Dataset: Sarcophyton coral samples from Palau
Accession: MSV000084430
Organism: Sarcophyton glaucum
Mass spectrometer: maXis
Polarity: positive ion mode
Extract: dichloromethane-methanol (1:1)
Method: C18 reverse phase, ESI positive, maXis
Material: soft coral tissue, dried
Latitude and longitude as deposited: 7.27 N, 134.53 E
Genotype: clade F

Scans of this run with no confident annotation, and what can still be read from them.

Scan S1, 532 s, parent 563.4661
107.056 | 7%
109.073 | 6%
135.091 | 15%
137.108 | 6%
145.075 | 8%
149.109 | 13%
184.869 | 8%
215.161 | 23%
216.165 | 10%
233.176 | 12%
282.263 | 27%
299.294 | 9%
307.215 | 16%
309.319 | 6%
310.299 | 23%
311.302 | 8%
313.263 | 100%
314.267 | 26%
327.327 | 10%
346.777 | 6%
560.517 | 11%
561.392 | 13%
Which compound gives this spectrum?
Fragments with one fitting formula: 145.075 C9H9N2+, 137.108 C8H13N2+.

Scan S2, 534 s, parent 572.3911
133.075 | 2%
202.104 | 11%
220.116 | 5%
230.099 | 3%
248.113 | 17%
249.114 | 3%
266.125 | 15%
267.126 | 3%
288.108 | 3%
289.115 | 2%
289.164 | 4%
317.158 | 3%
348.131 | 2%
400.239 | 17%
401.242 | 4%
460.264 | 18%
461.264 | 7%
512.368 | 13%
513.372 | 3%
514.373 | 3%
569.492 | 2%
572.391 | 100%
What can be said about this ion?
Precursor loses C2H4O2 to 512.368.

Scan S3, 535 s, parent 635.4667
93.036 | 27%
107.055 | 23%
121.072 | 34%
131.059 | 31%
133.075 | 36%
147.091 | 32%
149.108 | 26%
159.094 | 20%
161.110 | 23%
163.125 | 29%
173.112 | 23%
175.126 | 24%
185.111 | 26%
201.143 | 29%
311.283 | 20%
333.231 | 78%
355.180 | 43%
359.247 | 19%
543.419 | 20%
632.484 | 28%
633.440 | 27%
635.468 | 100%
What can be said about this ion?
Fragments with one fitting formula: 149.108 C9H13N2+, 147.091 C9H11N2+.

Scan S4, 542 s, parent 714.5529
184.052 | 46% "C12H8O2+•"
233.211 | 4%
245.211 | 5% "C14H29O3+"
250.237 | 8%
262.238 | 100% "C14H32NO3+"
263.242 | 22%
272.245 | 5%
280.249 | 11%
504.473 | 6%
516.475 | 23%
517.478 | 8%
518.487 | 6%
534.485 | 16%
535.490 | 7%
696.540 | 6% "C40H74NO8+ (loss of H2O)"
697.547 | 3%
What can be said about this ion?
Probably HexCer 34:2;O3, C40H75NO9, as [M+H]+. (p = 0.76)

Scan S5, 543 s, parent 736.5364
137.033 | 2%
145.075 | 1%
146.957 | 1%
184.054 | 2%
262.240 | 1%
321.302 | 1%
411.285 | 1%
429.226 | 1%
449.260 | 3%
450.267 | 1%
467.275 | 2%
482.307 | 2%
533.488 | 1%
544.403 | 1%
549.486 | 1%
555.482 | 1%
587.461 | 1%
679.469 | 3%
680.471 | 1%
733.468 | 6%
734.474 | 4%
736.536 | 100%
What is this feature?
Ion formula probably C40H75NNaO9+. This ion alone may not settle the call.

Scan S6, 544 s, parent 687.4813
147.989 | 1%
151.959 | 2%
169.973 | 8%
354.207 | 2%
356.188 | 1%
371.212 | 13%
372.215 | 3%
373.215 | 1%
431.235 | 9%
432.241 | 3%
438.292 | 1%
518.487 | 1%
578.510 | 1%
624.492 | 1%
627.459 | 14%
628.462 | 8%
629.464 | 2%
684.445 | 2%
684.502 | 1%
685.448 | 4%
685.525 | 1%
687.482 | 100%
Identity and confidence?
Ion formula probably C39H68NaO8+.

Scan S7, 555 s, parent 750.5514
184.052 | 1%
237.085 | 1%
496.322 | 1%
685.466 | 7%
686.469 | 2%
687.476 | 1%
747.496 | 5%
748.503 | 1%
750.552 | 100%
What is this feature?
Ion formula probably C41H77NNaO9+. This ion alone may not settle the call.

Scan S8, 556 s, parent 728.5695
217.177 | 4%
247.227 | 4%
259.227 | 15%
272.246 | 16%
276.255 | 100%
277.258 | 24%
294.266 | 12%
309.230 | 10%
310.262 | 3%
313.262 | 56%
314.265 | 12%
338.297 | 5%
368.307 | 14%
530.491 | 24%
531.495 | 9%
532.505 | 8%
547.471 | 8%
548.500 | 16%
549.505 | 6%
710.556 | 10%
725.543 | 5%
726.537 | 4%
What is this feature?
Ion formula probably C41H78NO9+.

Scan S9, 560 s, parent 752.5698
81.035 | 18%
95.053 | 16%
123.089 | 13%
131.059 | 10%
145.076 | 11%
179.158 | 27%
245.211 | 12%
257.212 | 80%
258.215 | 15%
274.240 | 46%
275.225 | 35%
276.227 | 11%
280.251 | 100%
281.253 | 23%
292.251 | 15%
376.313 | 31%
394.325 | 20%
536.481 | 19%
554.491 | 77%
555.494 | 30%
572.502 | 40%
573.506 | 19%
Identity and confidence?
Fragments with one fitting formula: 145.076 C9H9N2+.

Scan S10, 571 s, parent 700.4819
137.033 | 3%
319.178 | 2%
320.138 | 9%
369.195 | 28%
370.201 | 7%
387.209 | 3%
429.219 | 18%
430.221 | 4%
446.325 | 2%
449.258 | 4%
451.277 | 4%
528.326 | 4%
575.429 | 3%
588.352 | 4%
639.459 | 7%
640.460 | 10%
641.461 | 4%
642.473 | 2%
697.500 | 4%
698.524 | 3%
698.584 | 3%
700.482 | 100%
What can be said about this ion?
Precursor loses C2H4O2 to 640.460.

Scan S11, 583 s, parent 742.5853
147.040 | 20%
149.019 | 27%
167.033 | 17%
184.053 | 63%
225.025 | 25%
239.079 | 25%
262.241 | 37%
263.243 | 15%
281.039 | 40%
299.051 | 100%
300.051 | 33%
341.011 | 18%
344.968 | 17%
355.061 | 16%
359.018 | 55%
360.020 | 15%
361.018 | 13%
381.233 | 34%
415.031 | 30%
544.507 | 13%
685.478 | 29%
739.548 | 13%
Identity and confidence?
The ion is C42H80NO9+. A better scan would help confirm this.

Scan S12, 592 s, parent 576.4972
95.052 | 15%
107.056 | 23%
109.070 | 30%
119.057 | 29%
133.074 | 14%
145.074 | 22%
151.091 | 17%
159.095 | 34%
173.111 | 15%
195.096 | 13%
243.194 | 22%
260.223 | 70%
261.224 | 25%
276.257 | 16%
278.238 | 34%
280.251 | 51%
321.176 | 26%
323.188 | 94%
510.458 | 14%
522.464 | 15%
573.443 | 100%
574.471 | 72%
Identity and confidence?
Precursor loses 3 H2O to 522.464.

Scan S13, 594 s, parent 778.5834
184.054 | 1%
313.262 | 1%
381.189 | 1% "C18H30NaO7+"
451.278 | 1%
452.281 | 1%
496.317 | 1%
518.488 | 1%
522.262 | 1%
598.515 | 1%
707.524 | 16%
708.530 | 8%
709.535 | 2%
775.496 | 2%
775.595 | 1%
776.491 | 1%
778.584 | 100% "C43H81NNaO9+ precursor"
What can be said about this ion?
Ion formula probably C43H81NNaO9+. This ion alone may not settle the call. (p = 0.68)

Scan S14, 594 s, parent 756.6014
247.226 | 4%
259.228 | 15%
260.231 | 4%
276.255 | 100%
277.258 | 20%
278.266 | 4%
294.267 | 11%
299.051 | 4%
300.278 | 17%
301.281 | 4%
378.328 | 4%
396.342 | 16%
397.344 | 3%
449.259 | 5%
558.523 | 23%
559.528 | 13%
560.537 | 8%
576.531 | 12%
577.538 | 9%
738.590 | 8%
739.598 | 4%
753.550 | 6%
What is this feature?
Ion formula probably C43H82NO9+. A better scan would help confirm this.

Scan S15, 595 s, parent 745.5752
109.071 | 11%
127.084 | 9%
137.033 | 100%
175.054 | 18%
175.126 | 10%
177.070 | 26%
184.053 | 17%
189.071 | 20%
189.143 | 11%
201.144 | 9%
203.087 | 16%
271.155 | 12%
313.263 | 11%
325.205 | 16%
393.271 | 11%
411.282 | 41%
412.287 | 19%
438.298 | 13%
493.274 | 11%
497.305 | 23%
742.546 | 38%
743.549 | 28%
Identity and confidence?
Not annotated.
